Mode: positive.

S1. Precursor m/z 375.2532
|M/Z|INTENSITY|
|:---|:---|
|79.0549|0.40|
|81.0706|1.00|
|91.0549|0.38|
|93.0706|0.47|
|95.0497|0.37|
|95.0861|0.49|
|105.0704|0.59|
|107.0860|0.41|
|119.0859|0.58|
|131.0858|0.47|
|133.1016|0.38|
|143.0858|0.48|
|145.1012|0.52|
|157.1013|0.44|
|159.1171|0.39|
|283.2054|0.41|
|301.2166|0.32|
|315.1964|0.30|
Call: C23H35O4+; most likely C23H34O4 as [M+H]+. No structure assigned. Collision energy 27.5.
Assigned peaks: m/z 315.1964 C20H27O3+ (loss of C3H8O); m/z 301.2166 C20H29O2+ (loss of C3H6O2); m/z 283.2054 C20H27O+ (loss of C3H8O3); m/z 159.1171 C12H15+; m/z 157.1013 C12H13+; m/z 145.1012 C11H13+; m/z 143.0858 C11H11+; m/z 133.1016 C10H13+; m/z 131.0858 C10H11+; m/z 119.0859 C9H11+; m/z 107.0860 C8H11+; m/z 105.0704 C8H9+; m/z 95.0861 C7H11+; m/z 95.0497 C6H7O+; m/z 93.0706 C7H9+; m/z 91.0549 C7H7+; m/z 81.0706 C6H9+; m/z 79.0549 C6H7+
Candidates for C23H34O4 [M+H]+, with the chance of each: Calcitroate, C=C1C(=CC=C2CCCC3(C)C2CCC3C(C)CC(=O)O)CC(O)CC1O (14%); something else (86%)

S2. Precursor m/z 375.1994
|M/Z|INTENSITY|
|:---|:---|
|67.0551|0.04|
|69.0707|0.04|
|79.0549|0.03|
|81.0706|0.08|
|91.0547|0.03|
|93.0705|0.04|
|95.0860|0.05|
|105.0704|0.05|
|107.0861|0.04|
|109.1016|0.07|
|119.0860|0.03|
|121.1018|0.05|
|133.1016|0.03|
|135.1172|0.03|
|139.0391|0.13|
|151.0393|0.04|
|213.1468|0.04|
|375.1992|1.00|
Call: Losses from the precursor: C6H10O5 to 213.1468. Low-mass fragments fit 139.0391 C7H7O3+, 135.1172 C10H15+, 133.1016 C10H13+, 121.1018 C9H13+, 119.0860 C9H11+, 109.1016 C8H13+, 107.0861 C8H11+, 105.0704 C8H9+, 95.0860 C7H11+, 93.0705 C7H9+, 91.0547 C7H7+. Possible markers: 91.0547 (benzyl or tropylium). No formula scored well. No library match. Collision energy 27.5.

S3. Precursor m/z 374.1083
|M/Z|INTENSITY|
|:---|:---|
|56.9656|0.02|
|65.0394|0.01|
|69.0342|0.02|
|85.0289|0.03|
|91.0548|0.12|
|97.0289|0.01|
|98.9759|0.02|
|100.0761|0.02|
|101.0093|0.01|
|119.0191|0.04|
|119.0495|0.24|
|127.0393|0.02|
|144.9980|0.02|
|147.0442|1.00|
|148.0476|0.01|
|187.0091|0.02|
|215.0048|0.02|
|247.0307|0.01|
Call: Likely Coumaroyl + C6H9O8, O=C(C=Cc1ccc(O)cc1)OC(C(=O)O)C(O)C(O)C(O)C(=O)O or a close isomer (C15H16O10, [M+NH4]+). Collision energy 27.5.
Assigned peaks: m/z 147.0442 C9H7O2+; m/z 119.0495 C8H7O+; m/z 91.0548 C7H7+
Candidates for C15H16O10 [M+NH4]+, with the chance of each: Coumaroyl + C6H9O8, O=C(C=Cc1ccc(O)cc1)OC(C(=O)O)C(O)C(O)C(O)C(=O)O (44%); O=C(C=Cc1ccc(OC(=O)C(O)CO)cc1)OOC(=O)C(O)CO (3%); something else (53%)

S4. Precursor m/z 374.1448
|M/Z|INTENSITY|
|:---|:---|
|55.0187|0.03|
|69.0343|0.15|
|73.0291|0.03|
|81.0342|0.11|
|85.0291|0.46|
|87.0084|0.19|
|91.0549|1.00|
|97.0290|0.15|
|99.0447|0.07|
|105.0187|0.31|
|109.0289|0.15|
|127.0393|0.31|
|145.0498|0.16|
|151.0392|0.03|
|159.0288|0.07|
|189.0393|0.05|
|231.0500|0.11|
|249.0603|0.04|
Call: [M+NH4]+ of C16H20O9; a weak lead is O=C(O)CC(=O)OCC1OC(OCc2ccccc2)C(O)C(O)C1O or something close to it. Likely class: Organooxygen compounds. Collision energy 27.5.
Assigned peaks: m/z 231.0500 C9H11O7+; m/z 189.0393 C7H9O6+; m/z 159.0288 C6H7O5+; m/z 145.0498 C6H9O4+; m/z 127.0393 C6H7O3+; m/z 109.0289 C6H5O2+; m/z 105.0187 C3H5O4+; m/z 99.0447 C5H7O2+; m/z 97.0290 C5H5O2+; m/z 91.0549 C7H7+; m/z 87.0084 C3H3O3+; m/z 85.0291 C4H5O2+; m/z 81.0342 C5H5O+; m/z 69.0343 C4H5O+
Candidates for C16H20O9 [M+NH4]+, with the chance of each: O=C(O)CC(=O)OCC1OC(OCc2ccccc2)C(O)C(O)C1O (56%); something else (44%)

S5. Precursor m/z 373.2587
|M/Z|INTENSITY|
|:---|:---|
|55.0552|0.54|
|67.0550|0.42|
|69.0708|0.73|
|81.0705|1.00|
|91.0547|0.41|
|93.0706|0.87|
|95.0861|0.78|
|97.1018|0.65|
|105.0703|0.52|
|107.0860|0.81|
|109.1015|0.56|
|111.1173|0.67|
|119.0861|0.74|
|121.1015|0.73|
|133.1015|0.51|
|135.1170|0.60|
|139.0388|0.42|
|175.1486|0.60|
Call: Best ion formula, uncertain: C20H37O6+. Collision energy 27.5.
Assigned peaks: m/z 175.1486 C13H19+; m/z 139.0388 C7H7O3+; m/z 135.1170 C10H15+; m/z 133.1015 C10H13+; m/z 121.1015 C9H13+; m/z 119.0861 C9H11+; m/z 111.1173 C8H15+; m/z 109.1015 C8H13+; m/z 107.0860 C8H11+; m/z 105.0703 C8H9+; m/z 97.1018 C7H13+; m/z 95.0861 C7H11+; m/z 93.0706 C7H9+; m/z 91.0547 C7H7+; m/z 81.0705 C6H9+; m/z 69.0708 C5H9+; m/z 67.0550 C5H7+; m/z 55.0552 C4H7+

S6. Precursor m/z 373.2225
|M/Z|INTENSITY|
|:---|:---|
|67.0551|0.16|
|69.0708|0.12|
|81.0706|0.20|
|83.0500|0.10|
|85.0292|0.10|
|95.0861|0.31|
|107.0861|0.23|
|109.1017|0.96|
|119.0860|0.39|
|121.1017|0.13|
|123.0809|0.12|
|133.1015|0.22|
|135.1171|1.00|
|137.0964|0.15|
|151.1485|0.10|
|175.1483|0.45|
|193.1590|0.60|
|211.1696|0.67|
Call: C19H33O7+; most likely C19H32O7 as [M+H]+. No structure assigned. Collision energy 27.5.
Assigned peaks: m/z 211.1696 C13H23O2+; m/z 193.1590 C13H21O+; m/z 175.1483 C13H19+; m/z 151.1485 C11H19+; m/z 137.0964 C9H13O+; m/z 135.1171 C10H15+; m/z 133.1015 C10H13+; m/z 123.0809 C8H11O+; m/z 121.1017 C9H13+; m/z 119.0860 C9H11+; m/z 109.1017 C8H13+; m/z 107.0861 C8H11+; m/z 95.0861 C7H11+; m/z 85.0292 C4H5O2+; m/z 83.0500 C5H7O+; m/z 81.0706 C6H9+; m/z 69.0708 C5H9+; m/z 67.0551 C5H7+
Candidates for C19H32O7 [M+H]+, with the chance of each: CC1=CC(=O)CC(C)(C)C1CCC(C)OC1OC(CO)C(O)C(O)C1O (12%); something else (88%)

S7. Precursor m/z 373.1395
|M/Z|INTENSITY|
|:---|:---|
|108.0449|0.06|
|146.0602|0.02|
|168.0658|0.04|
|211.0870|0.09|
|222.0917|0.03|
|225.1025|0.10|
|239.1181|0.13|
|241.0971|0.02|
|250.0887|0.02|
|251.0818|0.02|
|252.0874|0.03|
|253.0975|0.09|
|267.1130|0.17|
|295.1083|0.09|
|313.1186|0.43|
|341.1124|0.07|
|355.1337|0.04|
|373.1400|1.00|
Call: C19H21N2O6+; most likely C19H20N2O6 as [M+H]+. No structure assigned. Collision energy 27.5.
Assigned peaks: m/z 373.1400 precursor; m/z 313.1186 C17H17N2O4+ (loss of C2H4O2); m/z 295.1083 C17H15N2O3+ (loss of C2H6O3); m/z 267.1130 C16H15N2O2+; m/z 253.0975 C15H13N2O2+; m/z 252.0874 C12H14NO5+; m/z 251.0818 C15H11N2O2+; m/z 241.0971 C14H13N2O2+; m/z 239.1181 C15H15N2O+; m/z 225.1025 C14H13N2O+; m/z 222.0917 C15H12NO+; m/z 211.0870 C13H11N2O+; m/z 168.0658 C8H10NO3+; m/z 146.0602 C9H8NO+; m/z 108.0449 C6H6NO+

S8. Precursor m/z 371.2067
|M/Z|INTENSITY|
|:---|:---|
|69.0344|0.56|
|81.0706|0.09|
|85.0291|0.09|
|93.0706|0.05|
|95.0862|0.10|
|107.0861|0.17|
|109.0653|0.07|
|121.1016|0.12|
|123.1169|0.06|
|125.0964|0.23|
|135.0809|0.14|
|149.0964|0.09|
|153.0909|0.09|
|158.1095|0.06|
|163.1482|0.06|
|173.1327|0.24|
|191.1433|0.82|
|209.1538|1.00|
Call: C19H31O7+; most likely C19H30O7 as [M+H]+. No structure assigned. Collision energy 27.5.
Assigned peaks: m/z 209.1538 C13H21O2+; m/z 191.1433 C13H19O+; m/z 173.1327 C13H17+; m/z 163.1482 C12H19+; m/z 153.0909 C9H13O2+; m/z 149.0964 C10H13O+; m/z 135.0809 C9H11O+; m/z 125.0964 C8H13O+; m/z 123.1169 C9H15+; m/z 121.1016 C9H13+; m/z 109.0653 C7H9O+; m/z 107.0861 C8H11+; m/z 95.0862 C7H11+; m/z 93.0706 C7H9+; m/z 85.0291 C4H5O2+; m/z 81.0706 C6H9+; m/z 69.0344 C4H5O+

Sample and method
Source given for the study: Biancaea decapetala
Mass spectrometer: Q Exactive
Study: Reference metabolome of Biancaea decapetala, several tissues, redundant spectra removed
